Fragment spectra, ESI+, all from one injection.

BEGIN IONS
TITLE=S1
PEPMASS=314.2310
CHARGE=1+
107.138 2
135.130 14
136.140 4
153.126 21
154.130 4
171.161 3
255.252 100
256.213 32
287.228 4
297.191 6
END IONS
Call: Best ion formula, uncertain: C17H32NO4+. This scan alone may not settle the call. Some main peaks are unassigned, so the spectrum may be mixed. RT = 10.6 min

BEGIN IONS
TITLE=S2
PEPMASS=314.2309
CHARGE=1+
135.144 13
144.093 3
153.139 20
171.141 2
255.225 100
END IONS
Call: Best ion formula, uncertain: C17H32NO4+. This scan alone may not settle the call. Some main peaks are unassigned, so the spectrum may be mixed. RT = 10.7 min

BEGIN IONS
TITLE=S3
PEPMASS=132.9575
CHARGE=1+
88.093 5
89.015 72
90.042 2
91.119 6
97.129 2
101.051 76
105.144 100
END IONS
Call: Reads as inorganic or metal-containing ion. This scan alone may not settle the call. RT = 10.7 min

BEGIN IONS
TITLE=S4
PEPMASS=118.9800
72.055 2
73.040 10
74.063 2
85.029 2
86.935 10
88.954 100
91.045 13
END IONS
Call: Reads as inorganic or metal-containing ion. This scan alone may not settle the call. RT = 10.7 min

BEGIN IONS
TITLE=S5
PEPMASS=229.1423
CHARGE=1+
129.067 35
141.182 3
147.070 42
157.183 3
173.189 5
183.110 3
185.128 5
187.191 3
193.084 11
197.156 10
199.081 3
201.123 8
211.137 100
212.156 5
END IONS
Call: Best ion formula, uncertain: C12H21O4+. This scan alone may not settle the call. Some main peaks are unassigned, so the spectrum may be mixed. RT = 10.7 min

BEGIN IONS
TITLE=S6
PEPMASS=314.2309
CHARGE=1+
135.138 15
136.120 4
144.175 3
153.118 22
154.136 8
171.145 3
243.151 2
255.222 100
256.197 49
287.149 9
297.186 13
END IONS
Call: Best ion formula, uncertain: C17H32NO4+. This scan alone may not settle the call. Some main peaks are unassigned, so the spectrum may be mixed. RT = 10.7 min

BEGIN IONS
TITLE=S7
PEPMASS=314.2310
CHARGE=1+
107.091 2
135.148 11
144.123 3
153.137 20
255.230 100 C16H31O2+ loss of CHNO2
END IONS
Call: Best ion formula, uncertain: C17H32NO4+. This scan alone may not settle the call. RT = 10.7 min

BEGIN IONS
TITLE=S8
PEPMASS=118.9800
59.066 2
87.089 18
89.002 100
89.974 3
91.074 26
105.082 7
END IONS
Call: Reads as inorganic or metal-containing ion. This scan alone may not settle the call. RT = 10.7 min

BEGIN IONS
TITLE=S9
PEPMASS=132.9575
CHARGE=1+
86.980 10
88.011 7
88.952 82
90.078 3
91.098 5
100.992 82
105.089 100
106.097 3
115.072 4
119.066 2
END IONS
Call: Reads as inorganic or metal-containing ion. This scan alone may not settle the call. RT = 10.7 min

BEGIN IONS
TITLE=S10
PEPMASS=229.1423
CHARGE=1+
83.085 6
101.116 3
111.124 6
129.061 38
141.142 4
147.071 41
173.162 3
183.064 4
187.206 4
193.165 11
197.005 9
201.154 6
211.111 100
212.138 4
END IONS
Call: Best ion formula, uncertain: C12H21O4+. This scan alone may not settle the call. Some main peaks are unassigned, so the spectrum may be mixed. RT = 10.7 min

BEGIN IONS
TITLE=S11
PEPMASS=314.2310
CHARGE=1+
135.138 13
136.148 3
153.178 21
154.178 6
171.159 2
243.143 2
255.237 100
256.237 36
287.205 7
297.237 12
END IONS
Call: Best ion formula, uncertain: C17H32NO4+. This scan alone may not settle the call. Some main peaks are unassigned, so the spectrum may be mixed. RT = 10.7 min

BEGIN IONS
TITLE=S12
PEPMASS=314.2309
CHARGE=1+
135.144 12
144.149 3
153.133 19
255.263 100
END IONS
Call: Best ion formula, uncertain: C17H32NO4+. This scan alone may not settle the call. Some main peaks are unassigned, so the spectrum may be mixed. RT = 10.7 min

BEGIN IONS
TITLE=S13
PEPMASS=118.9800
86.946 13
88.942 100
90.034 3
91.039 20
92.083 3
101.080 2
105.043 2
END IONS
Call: Reads as inorganic or metal-containing ion. This scan alone may not settle the call. RT = 10.7 min

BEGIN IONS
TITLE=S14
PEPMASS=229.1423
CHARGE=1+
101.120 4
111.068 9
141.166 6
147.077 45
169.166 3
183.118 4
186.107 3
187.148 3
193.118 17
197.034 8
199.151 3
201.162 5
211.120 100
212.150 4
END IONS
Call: Best ion formula, uncertain: C12H21O4+. This scan alone may not settle the call. Some main peaks are unassigned, so the spectrum may be mixed. RT = 10.7 min

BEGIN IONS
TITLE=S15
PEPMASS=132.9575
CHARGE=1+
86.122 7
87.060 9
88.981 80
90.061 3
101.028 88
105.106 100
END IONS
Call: Reads as inorganic or metal-containing ion. This scan alone may not settle the call. RT = 10.7 min

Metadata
Organism or sample type: Homo sapiens
Mass spectrometer: LTQ Orbitrap Velos (Thermo Scientific)
Preparation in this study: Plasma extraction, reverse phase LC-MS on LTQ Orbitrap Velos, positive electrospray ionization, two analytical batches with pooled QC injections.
Sample metadata: material: maternal plasma
Title: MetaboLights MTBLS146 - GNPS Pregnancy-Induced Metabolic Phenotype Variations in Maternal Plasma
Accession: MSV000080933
